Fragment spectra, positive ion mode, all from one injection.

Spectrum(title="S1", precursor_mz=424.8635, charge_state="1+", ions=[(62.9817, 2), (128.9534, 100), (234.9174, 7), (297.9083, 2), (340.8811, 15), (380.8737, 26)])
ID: Likely inorganic or metal-containing ion. Confidence 0.80. Retention 16.1 min. Energy setting: 40.

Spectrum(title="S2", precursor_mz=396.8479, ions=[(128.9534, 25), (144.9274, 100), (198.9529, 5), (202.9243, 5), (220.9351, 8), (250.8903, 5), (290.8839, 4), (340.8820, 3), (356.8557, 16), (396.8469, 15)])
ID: Likely inorganic or metal-containing ion. Confidence 0.80. Retention 16.1 min. Energy setting: 40.

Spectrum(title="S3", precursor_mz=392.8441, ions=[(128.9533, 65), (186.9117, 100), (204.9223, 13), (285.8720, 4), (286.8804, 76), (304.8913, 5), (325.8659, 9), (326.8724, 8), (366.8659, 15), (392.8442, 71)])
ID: Likely inorganic or metal-containing ion. Confidence 0.80. Retention 16.0 min. Energy setting: 40.

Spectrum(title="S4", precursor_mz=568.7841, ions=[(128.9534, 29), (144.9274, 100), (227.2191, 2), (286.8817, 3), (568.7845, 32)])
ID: Likely inorganic or metal-containing ion. Confidence 0.80. Retention 16.1 min. Energy setting: 40.

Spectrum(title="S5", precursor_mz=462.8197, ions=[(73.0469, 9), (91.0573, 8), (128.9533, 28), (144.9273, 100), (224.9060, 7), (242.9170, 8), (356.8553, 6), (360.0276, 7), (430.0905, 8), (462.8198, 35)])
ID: Likely inorganic or metal-containing ion. Confidence 0.80. The spectrum may be mixed. Retention 16.1 min. Energy setting: 40.

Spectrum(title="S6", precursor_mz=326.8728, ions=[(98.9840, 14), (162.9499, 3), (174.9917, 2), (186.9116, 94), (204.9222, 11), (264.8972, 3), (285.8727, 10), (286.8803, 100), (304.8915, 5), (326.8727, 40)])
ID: Likely inorganic or metal-containing ion. Confidence 0.80. Retention 16.0 min. Energy setting: 40.

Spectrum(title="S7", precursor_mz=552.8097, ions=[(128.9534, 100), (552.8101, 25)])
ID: Likely inorganic or metal-containing ion. Confidence 0.80. Retention 16.0 min. Energy setting: 40.

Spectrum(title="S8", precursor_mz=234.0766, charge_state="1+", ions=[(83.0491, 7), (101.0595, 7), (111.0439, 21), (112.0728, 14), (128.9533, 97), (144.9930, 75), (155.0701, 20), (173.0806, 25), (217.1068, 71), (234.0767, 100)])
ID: Tentative composition C7H17NNaO4S+. Retention 16.0 min. Energy setting: 40.

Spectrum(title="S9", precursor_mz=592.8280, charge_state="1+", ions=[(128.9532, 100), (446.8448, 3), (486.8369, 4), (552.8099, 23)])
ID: Likely inorganic or metal-containing ion. Confidence 0.80. The spectrum may be mixed. Retention 16.0 min. Energy setting: 40.

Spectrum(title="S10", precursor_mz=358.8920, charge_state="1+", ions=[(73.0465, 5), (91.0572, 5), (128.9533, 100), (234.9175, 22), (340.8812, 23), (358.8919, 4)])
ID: Likely inorganic or metal-containing ion. Confidence 0.80. The spectrum may be mixed. Retention 16.0 min. Energy setting: 40.

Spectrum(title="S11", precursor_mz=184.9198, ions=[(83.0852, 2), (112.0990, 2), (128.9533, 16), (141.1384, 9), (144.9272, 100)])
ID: Likely inorganic or metal-containing ion. Confidence 0.80. Retention 16.0 min. Energy setting: 40.

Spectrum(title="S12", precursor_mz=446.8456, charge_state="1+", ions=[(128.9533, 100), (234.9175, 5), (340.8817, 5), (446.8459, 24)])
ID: Likely inorganic or metal-containing ion. Confidence 0.80. Retention 16.0 min. Energy setting: 40.

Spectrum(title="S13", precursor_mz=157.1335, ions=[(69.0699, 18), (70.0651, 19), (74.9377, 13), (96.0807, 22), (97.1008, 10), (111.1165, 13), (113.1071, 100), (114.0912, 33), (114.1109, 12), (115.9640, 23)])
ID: Ion C8H17N2O+, likely [M+H]+ of C8H16N2O; structure open. Confidence 0.75. The spectrum may be mixed. Retention 16.1 min. Energy setting: 40.
Peak assignments: 114.0912: C6H12NO+ loss of C2H5N; 113.1071: C6H13N2+ loss of C2H4O; 97.1008: C7H13+ loss of CH4N2O; 96.0807: C6H10N+ loss of C2H7NO; 70.0651: C4H8N+ loss of C4H9NO; 69.0699: C5H9+ loss of C3H8N2O

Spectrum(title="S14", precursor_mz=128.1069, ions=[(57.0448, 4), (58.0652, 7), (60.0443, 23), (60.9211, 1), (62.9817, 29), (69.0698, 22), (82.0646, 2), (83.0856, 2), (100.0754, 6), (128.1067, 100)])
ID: The ion is C7H14NO+. Confidence 1.00. Retention 16.0 min. Energy setting: 40.
Peak assignments: 128.1067: C7H14NO+ precursor; 100.0754: C5H10NO+ loss of C2H4; 83.0856: C6H11+ loss of CH3NO; 82.0646: C5H8N+ loss of C2H6O; 69.0698: C5H9+ loss of C2H5NO; 60.0443: C2H6NO+ loss of C5H8; 58.0652: C3H8N+ loss of C4H6O
Ranked candidates for C7H13NO [M+H]+: N-cyclopentylacetamide, CC(=O)NC1CCCC1: 0.16; 2,4,4-trimethyl-5,6-dihydro-1,3-oxazine, CC1=NC(C)(C)CCO1: 0.04; something else: 0.80

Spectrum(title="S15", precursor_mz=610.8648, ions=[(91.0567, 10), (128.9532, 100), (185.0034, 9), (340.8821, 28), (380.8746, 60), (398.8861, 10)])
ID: Likely inorganic or metal-containing ion. Confidence 0.80. Retention 16.0 min. Energy setting: 40.

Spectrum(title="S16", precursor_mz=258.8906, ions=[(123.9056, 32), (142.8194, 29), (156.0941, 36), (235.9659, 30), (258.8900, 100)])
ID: Likely inorganic or metal-containing ion. Confidence 0.65. Retention 16.1 min. Energy setting: 40.

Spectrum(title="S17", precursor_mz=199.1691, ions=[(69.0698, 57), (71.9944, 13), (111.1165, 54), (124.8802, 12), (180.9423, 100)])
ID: Ion C12H23O2+, likely [M+H]+ of C12H22O2; structure open. The spectrum may be mixed. Retention 16.1 min. Energy setting: 40.

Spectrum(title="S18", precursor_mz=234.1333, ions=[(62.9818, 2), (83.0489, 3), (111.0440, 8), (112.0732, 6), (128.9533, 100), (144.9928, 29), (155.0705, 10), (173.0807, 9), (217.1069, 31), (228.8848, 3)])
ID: The ion is C10H20NO5+. Some main peaks are unassigned, so the spectrum may be mixed. The spectrum may be mixed. Retention 16.0 min. Energy setting: 40.

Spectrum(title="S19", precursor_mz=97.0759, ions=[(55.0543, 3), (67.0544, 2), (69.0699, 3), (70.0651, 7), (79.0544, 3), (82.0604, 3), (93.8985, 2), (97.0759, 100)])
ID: Ion C5H9N2+, likely [M+H]+ of C5H8N2; structure open. Retention 16.0 min. Energy setting: 40.

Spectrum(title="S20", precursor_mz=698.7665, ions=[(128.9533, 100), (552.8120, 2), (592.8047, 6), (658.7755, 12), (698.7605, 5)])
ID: Likely inorganic or metal-containing ion. Confidence 0.65. Retention 16.0 min. Energy setting: 40.

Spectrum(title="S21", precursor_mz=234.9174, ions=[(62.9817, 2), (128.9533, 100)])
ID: Likely inorganic or metal-containing ion. This scan alone may not settle the call. Confidence 0.78. Retention 16.0 min. Energy setting: 40.

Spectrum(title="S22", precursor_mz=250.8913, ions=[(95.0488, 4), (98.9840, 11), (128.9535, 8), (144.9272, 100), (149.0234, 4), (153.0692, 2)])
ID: Likely inorganic or metal-containing ion. Confidence 0.80. Retention 16.0 min. Energy setting: 40.

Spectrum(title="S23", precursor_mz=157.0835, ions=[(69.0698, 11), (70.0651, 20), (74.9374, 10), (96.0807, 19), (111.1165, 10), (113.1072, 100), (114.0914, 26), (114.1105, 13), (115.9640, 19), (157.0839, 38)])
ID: No confident formula. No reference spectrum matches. Retention 16.1 min. Energy setting: 40.

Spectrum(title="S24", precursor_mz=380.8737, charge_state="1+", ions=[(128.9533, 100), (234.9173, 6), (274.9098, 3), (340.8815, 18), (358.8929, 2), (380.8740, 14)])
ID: Likely inorganic or metal-containing ion. Confidence 0.80. Retention 16.0 min. Energy setting: 40.

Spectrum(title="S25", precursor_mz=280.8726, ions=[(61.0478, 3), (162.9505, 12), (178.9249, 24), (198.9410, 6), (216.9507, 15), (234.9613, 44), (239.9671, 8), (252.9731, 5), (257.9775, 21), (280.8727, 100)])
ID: Likely inorganic or metal-containing ion. Confidence 0.80. Retention 16.1 min. Energy setting: 40.

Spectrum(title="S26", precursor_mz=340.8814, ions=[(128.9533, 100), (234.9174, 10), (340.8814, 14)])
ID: Likely inorganic or metal-containing ion. This scan alone may not settle the call. Confidence 0.78. Retention 16.0 min. Energy setting: 40.

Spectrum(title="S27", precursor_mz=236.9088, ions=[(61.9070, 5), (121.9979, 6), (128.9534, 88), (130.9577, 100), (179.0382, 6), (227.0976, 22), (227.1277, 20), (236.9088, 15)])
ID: Tentative composition CH5KNaO6P2+. Another ion of the same compound would help confirm this. Retention 16.1 min. Energy setting: 40.

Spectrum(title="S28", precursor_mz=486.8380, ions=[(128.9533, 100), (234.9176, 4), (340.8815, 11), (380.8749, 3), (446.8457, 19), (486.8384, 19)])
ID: Likely inorganic or metal-containing ion. Confidence 0.80. Retention 16.0 min. Energy setting: 40.

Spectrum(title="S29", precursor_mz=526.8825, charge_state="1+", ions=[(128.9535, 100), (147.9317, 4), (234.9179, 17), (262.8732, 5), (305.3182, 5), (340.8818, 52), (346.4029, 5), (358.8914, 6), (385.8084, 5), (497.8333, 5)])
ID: Likely inorganic or metal-containing ion. Confidence 0.80. Retention 16.1 min. Energy setting: 40.

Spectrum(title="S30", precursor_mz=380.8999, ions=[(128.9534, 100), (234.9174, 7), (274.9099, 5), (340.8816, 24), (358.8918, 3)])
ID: Likely inorganic or metal-containing ion. Confidence 0.80. The spectrum may be mixed. Retention 16.1 min. Energy setting: 40.

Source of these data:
MS platform: Thermo Q Exactive HF-X Orbitrap
Run details: method: data-dependent MS/MS, positive mode; run type: pooled QC; material: Brain; chromatography: HILIC; SeQuant ZIC- pHILIC (150 x 2.1mm,5um)
Study: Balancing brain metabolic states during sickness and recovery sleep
